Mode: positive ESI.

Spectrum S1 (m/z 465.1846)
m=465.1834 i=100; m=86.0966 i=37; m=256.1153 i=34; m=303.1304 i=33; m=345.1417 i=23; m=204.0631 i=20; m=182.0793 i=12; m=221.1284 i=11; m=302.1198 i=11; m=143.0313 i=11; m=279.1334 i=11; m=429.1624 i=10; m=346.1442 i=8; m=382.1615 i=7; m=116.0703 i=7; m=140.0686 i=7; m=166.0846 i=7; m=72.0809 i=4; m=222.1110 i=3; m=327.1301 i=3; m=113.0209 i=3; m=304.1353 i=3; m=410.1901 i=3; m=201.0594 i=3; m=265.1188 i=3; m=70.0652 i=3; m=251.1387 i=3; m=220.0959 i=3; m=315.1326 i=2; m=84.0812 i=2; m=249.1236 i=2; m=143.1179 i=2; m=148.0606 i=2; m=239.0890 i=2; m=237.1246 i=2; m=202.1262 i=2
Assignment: Losses from the precursor: 2 H2O to 429.1624, C6H10O5 to 303.1304. Ion C20H30N2NaO9+, likely [M+Na]+ of C20H30N2O9; structure open. This ion alone may not settle the call. Retention 0.6 min.

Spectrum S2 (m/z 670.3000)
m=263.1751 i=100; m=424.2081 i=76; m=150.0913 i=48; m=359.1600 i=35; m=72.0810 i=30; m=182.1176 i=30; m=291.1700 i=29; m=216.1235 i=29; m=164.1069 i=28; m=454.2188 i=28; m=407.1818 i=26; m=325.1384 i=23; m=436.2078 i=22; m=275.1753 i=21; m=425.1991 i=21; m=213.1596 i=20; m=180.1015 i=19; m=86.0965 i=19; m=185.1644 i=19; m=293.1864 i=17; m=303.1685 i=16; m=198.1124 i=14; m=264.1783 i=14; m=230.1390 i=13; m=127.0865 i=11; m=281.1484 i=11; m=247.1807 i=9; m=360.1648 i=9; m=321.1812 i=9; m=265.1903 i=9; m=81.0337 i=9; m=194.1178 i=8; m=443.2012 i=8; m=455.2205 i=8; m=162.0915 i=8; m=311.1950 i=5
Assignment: Fragments with one fitting formula: 86.0965 C5H12N+, 81.0337 C5H5O+, 72.0810 C4H10N+. Commonly read as 86.0965 (leucine or isoleucine immonium), though other structures fit. Retention 0.6 min.

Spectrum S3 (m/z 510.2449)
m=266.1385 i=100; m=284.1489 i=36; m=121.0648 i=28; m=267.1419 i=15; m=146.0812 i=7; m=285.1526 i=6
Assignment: Best ion formula, uncertain: C22H37N3NaO9+. This ion alone may not settle the call. Retention 0.5 min.

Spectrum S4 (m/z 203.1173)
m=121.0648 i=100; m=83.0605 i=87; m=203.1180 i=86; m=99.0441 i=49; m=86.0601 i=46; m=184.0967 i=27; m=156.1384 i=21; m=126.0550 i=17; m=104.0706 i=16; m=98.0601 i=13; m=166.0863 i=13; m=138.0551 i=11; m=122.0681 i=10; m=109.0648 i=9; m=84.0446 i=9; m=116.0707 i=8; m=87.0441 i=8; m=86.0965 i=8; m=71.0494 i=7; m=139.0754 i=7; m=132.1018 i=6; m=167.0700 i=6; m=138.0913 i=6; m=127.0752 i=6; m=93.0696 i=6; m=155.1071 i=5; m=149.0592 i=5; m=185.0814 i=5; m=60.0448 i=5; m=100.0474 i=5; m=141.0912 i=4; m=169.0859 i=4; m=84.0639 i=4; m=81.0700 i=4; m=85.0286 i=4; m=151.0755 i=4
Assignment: Fragment formulas: 121.0648 C8H9O+, 109.0648 C7H9O+, 98.0601 C5H8NO+, 86.0601 C4H8NO+, 84.0446 C4H6NO+, 83.0605 C4H7N2+. Ion C12H15N2O+, likely [M+H]+ of C12H14N2O; structure open. Retention 0.7 min.
Possible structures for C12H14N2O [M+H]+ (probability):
  Cc1nccn1C(C)c1ccc(O)cc1 (in silico), p=6%
  Cc1nccn1C(C)c1cccc(O)c1 (in silico), p=4%
  Cc1nccn1C(C)(O)c1ccccc1 (in silico), p=4%
  other, p=86%

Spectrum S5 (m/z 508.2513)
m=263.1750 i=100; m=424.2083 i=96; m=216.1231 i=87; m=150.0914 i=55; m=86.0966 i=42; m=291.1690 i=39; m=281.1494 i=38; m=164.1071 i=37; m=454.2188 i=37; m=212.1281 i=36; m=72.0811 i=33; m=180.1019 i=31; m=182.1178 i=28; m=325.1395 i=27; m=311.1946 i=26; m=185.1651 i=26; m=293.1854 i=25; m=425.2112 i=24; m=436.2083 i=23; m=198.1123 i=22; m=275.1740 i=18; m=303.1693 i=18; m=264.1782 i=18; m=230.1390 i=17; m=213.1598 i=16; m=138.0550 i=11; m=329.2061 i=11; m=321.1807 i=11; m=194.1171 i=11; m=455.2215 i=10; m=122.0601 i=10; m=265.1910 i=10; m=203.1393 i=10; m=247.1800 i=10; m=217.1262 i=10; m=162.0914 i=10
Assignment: Losses from the precursor: 3 H2O to 454.2188. Fragments: 424.2083 C20H30N3O7+, 263.1750 C15H23N2O2+, 216.1231 C10H18NO4+. Ion C21H38N3O11+, likely [M+H]+ of C21H37N3O11; structure open. Retention 0.6 min.

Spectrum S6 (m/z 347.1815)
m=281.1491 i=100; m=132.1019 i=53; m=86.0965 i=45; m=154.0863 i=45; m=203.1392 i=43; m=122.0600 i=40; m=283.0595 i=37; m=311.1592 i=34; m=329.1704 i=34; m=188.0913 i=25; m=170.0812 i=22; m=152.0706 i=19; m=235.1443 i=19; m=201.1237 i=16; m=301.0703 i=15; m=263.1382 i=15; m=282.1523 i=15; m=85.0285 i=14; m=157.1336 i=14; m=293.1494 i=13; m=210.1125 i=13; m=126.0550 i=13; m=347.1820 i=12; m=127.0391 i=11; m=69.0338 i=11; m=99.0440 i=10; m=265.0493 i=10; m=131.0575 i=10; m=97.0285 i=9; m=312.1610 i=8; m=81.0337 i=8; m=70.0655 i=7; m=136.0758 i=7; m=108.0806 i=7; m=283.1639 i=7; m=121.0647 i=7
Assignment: Losses from the precursor: H2O to 329.1704, 2 H2O to 311.1592, 3 H2O to 293.1494, C6H10O4 to 201.1237. Best ion formula, uncertain: C15H27N2O7+. A better scan would help confirm this. Retention 0.6 min.

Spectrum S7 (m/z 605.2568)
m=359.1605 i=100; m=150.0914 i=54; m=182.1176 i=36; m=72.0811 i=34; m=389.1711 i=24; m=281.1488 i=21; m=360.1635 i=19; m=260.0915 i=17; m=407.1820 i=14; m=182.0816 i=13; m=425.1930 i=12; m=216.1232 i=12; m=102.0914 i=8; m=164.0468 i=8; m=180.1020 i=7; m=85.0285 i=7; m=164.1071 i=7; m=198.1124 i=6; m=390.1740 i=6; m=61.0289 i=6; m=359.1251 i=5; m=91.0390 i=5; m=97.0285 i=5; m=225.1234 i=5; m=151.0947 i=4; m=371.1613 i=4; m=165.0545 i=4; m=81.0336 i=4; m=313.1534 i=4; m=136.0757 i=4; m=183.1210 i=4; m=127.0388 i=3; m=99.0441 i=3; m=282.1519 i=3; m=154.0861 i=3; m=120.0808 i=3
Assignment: Losses from the precursor: C6H12O6 to 425.1930, C12H20O10 to 281.1488. Fragments with one fitting formula: 85.0285 C4H5O2+, 72.0811 C4H10N+, 61.0289 C2H5O2+. Retention 0.6 min.

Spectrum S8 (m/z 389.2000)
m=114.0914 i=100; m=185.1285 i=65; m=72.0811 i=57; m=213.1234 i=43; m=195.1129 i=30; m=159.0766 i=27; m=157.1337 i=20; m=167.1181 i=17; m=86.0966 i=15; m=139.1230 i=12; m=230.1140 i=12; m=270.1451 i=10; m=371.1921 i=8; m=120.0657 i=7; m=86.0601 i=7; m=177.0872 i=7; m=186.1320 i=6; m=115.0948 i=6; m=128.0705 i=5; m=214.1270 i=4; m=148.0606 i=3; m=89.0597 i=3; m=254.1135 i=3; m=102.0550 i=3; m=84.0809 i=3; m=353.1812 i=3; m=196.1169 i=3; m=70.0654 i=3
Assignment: Ion C16H29N4O7+, likely [M+H]+ of C16H28N4O7; structure open. Retention 0.5 min.

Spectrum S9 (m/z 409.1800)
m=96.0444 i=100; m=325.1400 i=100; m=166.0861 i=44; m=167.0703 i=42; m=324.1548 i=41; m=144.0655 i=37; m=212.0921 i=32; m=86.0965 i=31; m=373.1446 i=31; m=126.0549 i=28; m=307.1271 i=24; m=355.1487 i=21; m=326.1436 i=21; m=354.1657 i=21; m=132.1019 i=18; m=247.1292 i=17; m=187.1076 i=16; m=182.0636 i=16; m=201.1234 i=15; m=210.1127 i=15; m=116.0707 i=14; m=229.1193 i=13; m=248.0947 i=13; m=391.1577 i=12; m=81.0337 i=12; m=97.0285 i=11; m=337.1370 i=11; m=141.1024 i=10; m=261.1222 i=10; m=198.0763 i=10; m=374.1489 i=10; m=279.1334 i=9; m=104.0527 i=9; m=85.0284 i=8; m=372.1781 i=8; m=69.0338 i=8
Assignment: Losses from the precursor: 3 H2O to 355.1487. Peaks explained: 325.1400 C15H21N2O6+, 212.0921 C10H14NO4+, 167.0703 C9H11O3+, 166.0861 C9H12NO2+, 144.0655 C6H10NO3+, 96.0444 C5H6NO+. Best ion formula, uncertain: C16H29N2O10+. Retention 0.7 min.
Possible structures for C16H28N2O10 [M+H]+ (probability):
  CC(C)CC(NC(=O)C(CC(=O)O)NCC(=O)C(O)C(O)C(O)CO)C(=O)O (in silico), p=6%
  N-(1-deoxyfructos-1-yl)-isoleucyl-aspartate, CCC(C)C(NCC1(O)OCC(O)C(O)C1O)C(=O)NC(CC(=O)O)C(=O)O, p=4%
  other, p=90%

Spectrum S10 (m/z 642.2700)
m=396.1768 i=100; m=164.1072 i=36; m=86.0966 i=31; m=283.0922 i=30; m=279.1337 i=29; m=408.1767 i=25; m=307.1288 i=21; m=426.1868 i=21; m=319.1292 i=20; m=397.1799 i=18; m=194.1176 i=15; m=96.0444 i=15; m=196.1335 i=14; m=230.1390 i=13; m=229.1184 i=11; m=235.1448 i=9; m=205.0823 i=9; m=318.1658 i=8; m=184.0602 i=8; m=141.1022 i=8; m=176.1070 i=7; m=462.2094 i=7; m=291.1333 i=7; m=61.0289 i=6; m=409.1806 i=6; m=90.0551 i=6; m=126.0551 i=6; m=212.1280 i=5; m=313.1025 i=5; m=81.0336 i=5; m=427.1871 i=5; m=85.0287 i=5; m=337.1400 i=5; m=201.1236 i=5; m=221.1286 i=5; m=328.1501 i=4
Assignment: Fragments with one fitting formula: 90.0551 C3H8NO2+, 86.0966 C5H12N+, 61.0289 C2H5O2+. Commonly read as 86.0966 (leucine or isoleucine immonium), though other structures fit. Retention 0.5 min.

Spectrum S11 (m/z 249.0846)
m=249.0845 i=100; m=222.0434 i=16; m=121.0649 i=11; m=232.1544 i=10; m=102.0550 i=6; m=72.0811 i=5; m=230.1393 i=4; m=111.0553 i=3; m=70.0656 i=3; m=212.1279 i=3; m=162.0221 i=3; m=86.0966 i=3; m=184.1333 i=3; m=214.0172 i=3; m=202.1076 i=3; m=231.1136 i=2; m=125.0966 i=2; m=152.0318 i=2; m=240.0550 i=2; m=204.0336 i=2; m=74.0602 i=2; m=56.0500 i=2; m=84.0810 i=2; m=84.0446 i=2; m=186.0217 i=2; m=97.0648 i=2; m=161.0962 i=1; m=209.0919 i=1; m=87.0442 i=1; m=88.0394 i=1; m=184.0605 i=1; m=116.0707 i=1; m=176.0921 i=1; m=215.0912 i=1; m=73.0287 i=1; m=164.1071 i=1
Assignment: Peaks explained: 121.0649 C8H9O+, 102.0550 C4H8NO2+, 72.0811 C4H10N+. Best ion formula, uncertain: C10H14N2NaO4+. Retention 0.6 min.

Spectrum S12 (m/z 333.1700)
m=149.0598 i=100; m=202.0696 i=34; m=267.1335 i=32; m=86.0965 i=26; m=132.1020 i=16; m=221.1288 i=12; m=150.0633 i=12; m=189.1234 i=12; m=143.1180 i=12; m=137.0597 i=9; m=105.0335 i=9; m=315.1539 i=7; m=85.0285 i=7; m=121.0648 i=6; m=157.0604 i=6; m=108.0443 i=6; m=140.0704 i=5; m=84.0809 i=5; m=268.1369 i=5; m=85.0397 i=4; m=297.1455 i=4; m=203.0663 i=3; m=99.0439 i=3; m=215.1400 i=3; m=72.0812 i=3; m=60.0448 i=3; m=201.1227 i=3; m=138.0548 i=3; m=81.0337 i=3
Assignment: Fragments with one fitting formula: 157.0604 C6H9N2O3+, 86.0965 C5H12N+, 85.0285 C4H5O2+. Commonly read as 86.0965 (leucine or isoleucine immonium), though other structures fit. Retention 0.6 min.

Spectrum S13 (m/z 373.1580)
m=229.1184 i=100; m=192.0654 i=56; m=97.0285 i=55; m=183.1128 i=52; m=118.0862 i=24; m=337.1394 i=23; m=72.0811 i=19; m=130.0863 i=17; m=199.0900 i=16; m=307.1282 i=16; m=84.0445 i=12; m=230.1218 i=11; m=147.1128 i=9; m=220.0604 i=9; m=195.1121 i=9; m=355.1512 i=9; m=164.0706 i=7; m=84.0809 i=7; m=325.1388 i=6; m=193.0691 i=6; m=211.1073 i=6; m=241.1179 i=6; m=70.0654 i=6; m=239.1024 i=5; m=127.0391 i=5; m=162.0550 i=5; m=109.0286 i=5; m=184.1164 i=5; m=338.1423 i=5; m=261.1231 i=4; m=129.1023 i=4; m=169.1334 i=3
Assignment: Ion C14H26N2NaO8+, likely [M+Na]+ of C14H26N2O8; structure open. Class: Carboxylic acids and derivatives. This ion alone may not settle the call. Retention 0.6 min.

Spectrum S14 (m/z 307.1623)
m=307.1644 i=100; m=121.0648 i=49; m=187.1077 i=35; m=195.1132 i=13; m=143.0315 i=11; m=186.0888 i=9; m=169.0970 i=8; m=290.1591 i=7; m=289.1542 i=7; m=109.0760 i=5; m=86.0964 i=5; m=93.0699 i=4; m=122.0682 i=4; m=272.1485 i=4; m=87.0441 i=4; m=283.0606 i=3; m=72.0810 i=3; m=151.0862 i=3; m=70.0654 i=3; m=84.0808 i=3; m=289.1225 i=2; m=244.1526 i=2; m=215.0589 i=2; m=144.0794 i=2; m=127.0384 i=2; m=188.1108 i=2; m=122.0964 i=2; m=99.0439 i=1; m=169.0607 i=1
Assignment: Fragments with one fitting formula: 109.0760 C6H9N2+, 93.0699 C7H9+, 86.0964 C5H12N+. Retention 0.7 min.

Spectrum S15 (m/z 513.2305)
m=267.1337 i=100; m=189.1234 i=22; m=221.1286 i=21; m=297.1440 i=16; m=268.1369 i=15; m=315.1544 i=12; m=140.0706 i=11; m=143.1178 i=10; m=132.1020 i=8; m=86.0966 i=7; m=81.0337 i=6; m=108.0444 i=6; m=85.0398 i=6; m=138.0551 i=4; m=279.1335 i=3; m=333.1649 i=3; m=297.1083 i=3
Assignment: Losses from the precursor: C12H20O10 to 189.1234. Fragments: 267.1337 C13H19N2O4+, 189.1234 C8H17N2O3+. Ion C20H37N2O13+, likely [M+H]+ of C20H36N2O13; structure open. Retention 0.6 min.

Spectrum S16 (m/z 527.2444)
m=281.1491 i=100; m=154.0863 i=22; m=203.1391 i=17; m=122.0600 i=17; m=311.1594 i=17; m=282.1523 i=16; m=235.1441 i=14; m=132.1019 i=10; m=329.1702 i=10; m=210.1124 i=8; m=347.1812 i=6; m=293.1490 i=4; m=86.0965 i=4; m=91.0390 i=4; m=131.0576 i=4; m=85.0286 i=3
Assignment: Losses from the precursor: C12H20O10 to 203.1391. Ion C21H39N2O13+, likely [M+H]+ of C21H38N2O13; structure open. Retention 0.7 min.

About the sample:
Organism: Homo sapiens
Mass spectrometer: Q Exactive
Study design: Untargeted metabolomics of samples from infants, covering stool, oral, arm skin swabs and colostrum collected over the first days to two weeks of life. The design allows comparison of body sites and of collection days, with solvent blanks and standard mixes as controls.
Run details: method: C18 reverse phase, positive ESI, Q Exactive; material: feces; extract: ethanol-water (9:1); time: day 9
